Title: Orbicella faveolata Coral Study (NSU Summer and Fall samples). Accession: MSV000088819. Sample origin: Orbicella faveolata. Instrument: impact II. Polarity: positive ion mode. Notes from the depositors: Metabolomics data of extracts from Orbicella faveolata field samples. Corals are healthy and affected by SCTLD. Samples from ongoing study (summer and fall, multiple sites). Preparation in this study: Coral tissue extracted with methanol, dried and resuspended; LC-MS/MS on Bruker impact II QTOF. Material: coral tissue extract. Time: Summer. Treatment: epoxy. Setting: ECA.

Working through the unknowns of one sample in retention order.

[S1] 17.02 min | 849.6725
peak 173.095 / 6 (C12H13O+), peak 184.073 / 25, peak 191.106 / 40 (C12H15O2+), peak 215.142 / 3, peak 407.331 / 18 (C29H43O+), peak 425.340 / 100 (C29H45O2+)
Call: Tentative composition C58H89O4+. Likely class: Steroids and steroid derivatives. Confidence 0.75.

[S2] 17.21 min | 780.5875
peak 98.096 / 14 (C6H12N+), peak 184.072 / 98, peak 196.072 / 100 (C6H15NO4P+), peak 780.586 / 24 (C45H83NO7P+ precursor)
Call: Tentative composition C45H83NO7P+.

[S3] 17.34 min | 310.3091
peak 69.069 / 8 (C5H9+), peak 81.069 / 8 (C6H9+), peak 83.085 / 16 (C6H11+), peak 95.085 / 9 (C7H11+), peak 97.101 / 16 (C7H13+), peak 107.085 / 8 (C8H11+), peak 114.091 / 9 (C6H12NO+), peak 135.116 / 6 (C10H15+), peak 149.132 / 5 (C11H17+), peak 184.169 / 2 (C11H22NO+), peak 226.216 / 2 (C14H28NO+ (loss of C6H12)), peak 275.273 / 11 (C20H35+ (loss of H2O + NH3)), peak 293.284 / 15 (C20H37O+ (loss of NH3)), peak 310.310 / 100 (C20H40NO+ precursor)
Call: A weak lead: FA 20:1 amide, C20H39NO, [M+H]+. Confidence 0.50.

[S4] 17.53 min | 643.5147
peak 81.069 / 10 (C6H9+), peak 83.085 / 7 (C6H11+), peak 91.054 / 5 (C7H7+), peak 95.085 / 12 (C7H11+), peak 97.101 / 8 (C7H13+), peak 109.100 / 9 (C8H13+), peak 119.085 / 8 (C9H11+), peak 133.101 / 5 (C10H13+), peak 262.252 / 76 (C18H32N+), peak 280.262 / 31 (C18H34NO+), peak 500.483 / 31 (C34H62NO+), peak 518.491 / 100 (C34H64NO2+), peak 625.504 / 16 (C36H70N2O4P+ (loss of H2O)), peak 643.515 / 23 (C36H72N2O5P+ precursor)
Call: Likely formula C36H71N2O5P ([M+H]+, ion C36H72N2O5P+). Confidence 0.73.
Chance of each structure for C36H71N2O5P [M+H]+: CCCCCCCCCC=CCCC=CC(O)C(COP(=O)(O)CCN)NC(=O)CCCCCCCCCCCCCCC 0.57; not listed 0.43

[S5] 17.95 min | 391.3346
peak 81.069 / 8 (C6H9+), peak 95.085 / 9 (C7H11+), peak 109.101 / 6 (C8H13+), peak 123.116 / 5, peak 142.077 / 5, peak 157.100 / 78 (C12H13+), peak 159.116 / 22 (C12H15+), peak 171.116 / 4 (C13H15+), peak 197.131 / 5 (C15H17+), peak 391.334 / 100 (C29H43+ precursor)
Call: Tentative composition C29H43+. Another ion of the same compound would help confirm this. Confidence 0.69.

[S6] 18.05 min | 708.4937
peak 104.107 / 31 (C5H14NO+), peak 124.999 / 4 (C2H6O4P+), peak 184.073 / 100, peak 344.355 / 3, peak 708.495 / 28 (C40H71NO7P+ precursor)
Call: A weak lead: LPC 32:6, C40H70NO7P, [M+H]+. Confidence 0.66.

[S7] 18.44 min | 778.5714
peak 98.096 / 4 (C6H12N+), peak 124.999 / 3, peak 184.073 / 100, peak 196.073 / 30 (C6H15NO4P+), peak 778.576 / 4 (C45H81NO7P+ precursor)
Call: Likely formula C45H80NO7P ([M+H]+, ion C45H81NO7P+). Confidence 0.77.

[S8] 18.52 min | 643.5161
peak 81.069 / 13 (C6H9+), peak 83.085 / 9 (C6H11+), peak 91.054 / 8 (C7H7+), peak 94.065 / 7 (C6H8N+), peak 95.085 / 15 (C7H11+), peak 97.101 / 10 (C7H13+), peak 109.101 / 9 (C8H13+), peak 119.085 / 9 (C9H11+), peak 262.252 / 100 (C18H32N+), peak 280.263 / 39 (C18H34NO+), peak 500.483 / 40 (C34H62NO+), peak 518.492 / 98 (C34H64NO2+), peak 625.504 / 17 (C36H70N2O4P+ (loss of H2O)), peak 643.515 / 19 (C36H72N2O5P+ precursor)
Call: Likely formula C36H71N2O5P ([M+H]+, ion C36H72N2O5P+). Confidence 0.73.
Chance of each structure for C36H71N2O5P [M+H]+: CCCCCCCCCC=CCCC=CC(O)C(COP(=O)(O)CCN)NC(=O)CCCCCCCCCCCCCCC 0.57; not listed 0.43

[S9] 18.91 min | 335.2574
peak 69.069 / 26 (C5H9+), peak 81.069 / 29 (C6H9+), peak 83.085 / 54 (C6H11+), peak 95.085 / 41 (C7H11+), peak 97.101 / 58 (C7H13+), peak 100.075 / 26, peak 109.101 / 26 (C8H13+), peak 121.101 / 26 (C9H13+), peak 125.096 / 14 (C8H13O+), peak 135.116 / 24 (C10H15+), peak 149.132 / 15 (C11H17+), peak 156.137 / 11, peak 198.184 / 12, peak 321.314 / 100
Call: The ion is C21H35O3+. This scan alone may not settle the call. Confidence 0.96.
Chance of each structure for C21H34O3 [M+H]+: 3-[(Z)-hexadec-7-enyl]-4-methylfuran-2,5-dione, CCCCCCCCC=CCCCCCCC1=C(C)C(=O)OC1=O 0.06; CCCC(C)CC(C)CC(C)C=C(C)c1oc(=O)c(C)c(O)c1C 0.05; not listed 0.89

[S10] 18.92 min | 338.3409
peak 69.069 / 6 (C5H9+), peak 81.069 / 6 (C6H9+), peak 83.085 / 14 (C6H11+), peak 93.069 / 5 (C7H9+), peak 95.085 / 8 (C7H11+), peak 97.101 / 12 (C7H13+), peak 100.075 / 6 (C5H10NO+), peak 109.101 / 4 (C8H13+), peak 114.091 / 5 (C6H12NO+), peak 121.101 / 5 (C9H13+), peak 135.116 / 4 (C10H15+), peak 303.303 / 7 (C22H39+ (loss of H2O + NH3)), peak 321.314 / 18 (C22H41O+ (loss of NH3)), peak 338.341 / 100 (C22H44NO+ precursor)
Call: Likely formula C22H43NO ([M+H]+, ion C22H44NO+). Confidence 0.95.

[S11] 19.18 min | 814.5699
peak 86.096 / 5 (C5H12N+), peak 184.072 / 100, peak 811.599 / 12, peak 814.569 / 12 (C46H82NNaO7P+ precursor)
Call: Tentative composition C46H82NNaO7P+. Likely class: Glycerophospholipids. Another ion of the same compound would help confirm this. Confidence 0.86.

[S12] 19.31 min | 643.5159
peak 81.069 / 10 (C6H9+), peak 83.085 / 6 (C6H11+), peak 95.085 / 11 (C7H11+), peak 97.100 / 9 (C7H13+), peak 109.100 / 7 (C8H13+), peak 119.085 / 6 (C9H11+), peak 133.100 / 5 (C10H13+), peak 256.263 / 6 (C16H34NO+), peak 262.252 / 75 (C18H32N+), peak 280.262 / 30 (C18H34NO+), peak 500.481 / 32 (C34H62NO+), peak 518.491 / 100 (C34H64NO2+), peak 625.503 / 19 (C36H70N2O4P+ (loss of H2O)), peak 643.514 / 22 (C36H72N2O5P+ precursor)
Call: Likely formula C36H71N2O5P ([M+H]+, ion C36H72N2O5P+). Confidence 0.73.
Chance of each structure for C36H71N2O5P [M+H]+: CCCCCCCCCC=CCCC=CC(O)C(COP(=O)(O)CCN)NC(=O)CCCCCCCCCCCCCCC 0.57; not listed 0.43

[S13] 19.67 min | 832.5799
peak 104.106 / 6 (C5H14NO+), peak 184.072 / 100, peak 832.582 / 16 (C48H83NO8P+ precursor)
Call: Likely formula C48H82NO8P ([M+H]+, ion C48H83NO8P+). Confidence 0.72.

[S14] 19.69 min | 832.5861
peak 104.106 / 8 (C5H14NO+), peak 184.072 / 100, peak 832.583 / 16 (C48H83NO8P+ precursor)
Call: Tentative composition C48H83NO8P+. This scan alone may not settle the call. Confidence 0.81.

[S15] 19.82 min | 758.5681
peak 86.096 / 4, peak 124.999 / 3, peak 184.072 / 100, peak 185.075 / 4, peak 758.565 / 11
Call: A weak lead: PC 34:2, C42H80NO8P, [M+H]+. Confidence 0.54.

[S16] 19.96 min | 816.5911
peak 104.106 / 90 (C5H14NO+), peak 132.101 / 29 (C6H14NO2+), peak 146.981 / 22, peak 184.073 / 100, peak 522.381 / 6, peak 798.585 / 8, peak 814.570 / 47, peak 816.593 / 82 (C48H83NO7P+ precursor)
Call: Tentative composition C48H83NO7P+. This scan alone may not settle the call. Confidence 0.68.

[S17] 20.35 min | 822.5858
peak 86.096 / 4, peak 104.106 / 95 (C5H14NO+), peak 132.101 / 30 (C6H14NO2+), peak 178.107 / 6 (C7H16NO4+), peak 184.073 / 12, peak 820.569 / 5, peak 822.585 / 100 (C50H80NO8+ precursor)
Call: Tentative composition C50H80NO8+.

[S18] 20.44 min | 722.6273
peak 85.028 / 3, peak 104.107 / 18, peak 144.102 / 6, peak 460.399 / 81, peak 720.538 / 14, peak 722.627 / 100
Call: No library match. Formula candidates: C44H84NO6+ (score 0.63, explains 83%). By mass alone: 144.102 C7H14NO2+, 104.107 C5H14NO+. Commonly read as 104.107 (choline), though other structures fit.

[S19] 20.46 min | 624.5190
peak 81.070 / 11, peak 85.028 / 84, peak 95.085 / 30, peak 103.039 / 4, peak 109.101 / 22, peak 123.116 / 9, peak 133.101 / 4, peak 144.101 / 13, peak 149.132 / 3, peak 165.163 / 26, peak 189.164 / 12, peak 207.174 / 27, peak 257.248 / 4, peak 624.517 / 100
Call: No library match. Formula candidates: C37H70NO6+ (score 0.70, explains 97%). If C37H70NO6+: assigned ions: 257.248 C16H33O2+, 207.174 C14H23O+, 189.164 C14H21+, 165.163 C12H21+, 149.132 C11H17+, 133.101 C10H13+, 123.116 C9H15+, 109.101 C8H13+, 103.039 C4H7O3+, 95.085 C7H11+, 85.028 C4H5O2+, 81.070 C6H9+.

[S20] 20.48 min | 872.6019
peak 86.096 / 3, peak 104.106 / 75 (C5H14NO+), peak 105.110 / 4, peak 132.101 / 24 (C6H14NO2+), peak 178.107 / 4 (C7H16NO4+), peak 544.363 / 4 (C32H50NO6+), peak 872.601 / 100 (C54H82NO8+ precursor)
Call: Tentative composition C54H82NO8+.

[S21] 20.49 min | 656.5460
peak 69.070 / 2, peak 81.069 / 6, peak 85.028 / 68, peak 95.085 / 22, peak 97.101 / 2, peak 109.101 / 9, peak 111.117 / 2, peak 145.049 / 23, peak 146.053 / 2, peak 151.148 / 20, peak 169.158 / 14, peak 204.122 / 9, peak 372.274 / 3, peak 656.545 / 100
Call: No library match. Formula: undetermined. By mass alone: 151.148 C11H19+, 109.101 C8H13+, 95.085 C7H11+, 85.028 C4H5O2+, 81.069 C6H9+.

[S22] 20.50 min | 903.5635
peak 104.107 / 4 (C5H14NO+), peak 503.244 / 8, peak 538.256 / 21, peak 565.246 / 20 (C33H33N4O5+), peak 607.253 / 8 (C35H35N4O6+), peak 625.265 / 22 (C35H37N4O7+), peak 903.560 / 100 (C55H75N4O7+ precursor)
Call: Tentatively C=Cc1c(C)c2cc3nc(c4c5nc(cc6[nH]c(cc1[nH]2)c(C)c6CC)C(C)=C5C(=O)OC4(O)C(=O)OC)C(CCC(=O)OCC=C(C)CCCC(C)CCCC(C)CCCC(C)C)C3C or a related isomer (C55H74N4O7, [M+H]+). Confidence 0.63.
Chance of each structure for C55H74N4O7 [M+H]+: C=Cc1c(C)c2cc3nc(c4c5nc(cc6[nH]c(cc1[nH]2)c(C)c6CC)C(C)=C5C(=O)OC4(O)C(=O)OC)C(CCC(=O)OCC=C(C)CCCC(C)CCCC(C)CCCC(C)C)C3C 0.63; not listed 0.37

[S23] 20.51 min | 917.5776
peak 104.106 / 2 (C5H14NO+), peak 480.251 / 3 (C32H34NO3+), peak 503.245 / 6, peak 521.253 / 5, peak 552.272 / 10, peak 565.245 / 11 (C33H33N4O5+), peak 579.259 / 24 (C34H35N4O5+), peak 607.254 / 15 (C35H35N4O6+), peak 639.281 / 22 (C36H39N4O7+), peak 799.549 / 3, peak 885.549 / 5 (C55H73N4O6+ (loss of CH4O)), peak 917.576 / 100 (C56H77N4O7+ precursor)
Call: Likely formula C56H76N4O7 ([M+H]+, ion C56H77N4O7+). Likely class: Tetrapyrroles and derivatives. This scan alone may not settle the call. Confidence 0.74.
Chance of each structure for C56H76N4O7 [M+H]+: C=Cc1c(C)c2cc3nc(c4c5nc(cc6[nH]c(cc1[nH]2)c(C)c6CC)C(C)=C5C(=O)OC4(OC)C(=O)OC)C(CCC(=O)OCC=C(C)CCCC(C)CCCC(C)CCCC(C)C)C3C 0.29; C=Cc1c2[nH]c(c1C)C=C1N=C(C(=C(O)C(=O)OC)C3=NC(=CC4=NC(=C2)C(C)=C4CC)C(C)=C3C(=O)OC)C(CCC(=O)OCC=C(C)CCCC(C)CCCC(C)CCCC(C)C)C1C 0.20; not listed 0.51

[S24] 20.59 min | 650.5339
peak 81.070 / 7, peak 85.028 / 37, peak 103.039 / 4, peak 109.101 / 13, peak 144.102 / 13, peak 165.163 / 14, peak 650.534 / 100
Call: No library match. Formula candidates: C39H72NO6+ (score 0.78, explains 100%). If C39H72NO6+: fragment formulas: 165.163 C12H21+, 109.101 C8H13+, 103.039 C4H7O3+, 85.028 C4H5O2+, 81.070 C6H9+.

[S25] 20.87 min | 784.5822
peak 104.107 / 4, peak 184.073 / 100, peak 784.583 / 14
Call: Likely formula C44H82NO8P ([M+H]+, ion C44H83NO8P+). Likely class: Glycerophospholipids. This scan alone may not settle the call. Confidence 0.86.

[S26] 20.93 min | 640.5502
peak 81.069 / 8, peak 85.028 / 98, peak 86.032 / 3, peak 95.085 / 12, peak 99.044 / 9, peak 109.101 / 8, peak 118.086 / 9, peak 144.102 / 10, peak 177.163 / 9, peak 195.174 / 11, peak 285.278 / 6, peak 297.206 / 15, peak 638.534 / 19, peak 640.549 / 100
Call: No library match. Formula candidates: C38H74NO6+ (score 0.87, explains 96%). If C38H74NO6+: peaks explained: 297.206 C17H29O4+, 285.278 C18H37O2+, 195.174 C13H23O+, 177.163 C13H21+, 109.101 C8H13+, 99.044 C5H7O2+, 95.085 C7H11+, 85.028 C4H5O2+, 81.069 C6H9+.

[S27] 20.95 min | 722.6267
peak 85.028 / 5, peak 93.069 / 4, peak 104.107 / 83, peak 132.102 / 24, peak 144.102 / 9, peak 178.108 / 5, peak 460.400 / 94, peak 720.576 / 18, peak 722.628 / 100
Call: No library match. Formula candidates: C44H84NO6+ (score 0.67, explains 89%). If C44H84NO6+: fragments: 460.400 C26H54NO5+, 178.108 C7H16NO4+, 93.069 C7H9+, 85.028 C4H5O2+.

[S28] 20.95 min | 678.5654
peak 81.070 / 9 (C6H9+), peak 85.028 / 61 (C4H5O2+), peak 95.085 / 20 (C7H11+), peak 97.101 / 5 (C7H13+), peak 109.101 / 14 (C8H13+), peak 123.116 / 5 (C9H15+), peak 144.102 / 12 (C7H14NO2+), peak 165.164 / 16 (C12H21+), peak 207.175 / 19 (C14H23O+), peak 676.550 / 11, peak 678.566 / 100 (C41H76NO6+ precursor)
Call: Tentative composition C41H76NO6+. Another ion of the same compound would help confirm this. Confidence 0.59.

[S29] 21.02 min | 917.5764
peak 503.243 / 6, peak 521.256 / 5 (C32H33N4O3+), peak 552.273 / 10 (C35H38NO5+), peak 565.246 / 10 (C33H33N4O5+), peak 579.260 / 25 (C34H35N4O5+), peak 607.256 / 14 (C35H35N4O6+), peak 639.281 / 21 (C36H39N4O7+), peak 799.554 / 3 (C52H71N4O3+), peak 885.550 / 7 (C55H73N4O6+ (loss of CH4O)), peak 917.577 / 100 (C56H77N4O7+ precursor)
Call: Likely formula C56H76N4O7 ([M+H]+, ion C56H77N4O7+). This scan alone may not settle the call. Confidence 0.73.
Chance of each structure for C56H76N4O7 [M+H]+: C=Cc1c(C)c2cc3nc(c4c5nc(cc6[nH]c(cc1[nH]2)c(C)c6CC)C(C)=C5C(=O)OC4(OC)C(=O)OC)C(CCC(=O)OCC=C(C)CCCC(C)CCCC(C)CCCC(C)C)C3C 0.29; C=Cc1c2[nH]c(c1C)C=C1N=C(C(=C(O)C(=O)OC)C3=NC(=CC4=NC(=C2)C(C)=C4CC)C(C)=C3C(=O)OC)C(CCC(=O)OCC=C(C)CCCC(C)CCCC(C)CCCC(C)C)C1C 0.20; not listed 0.51
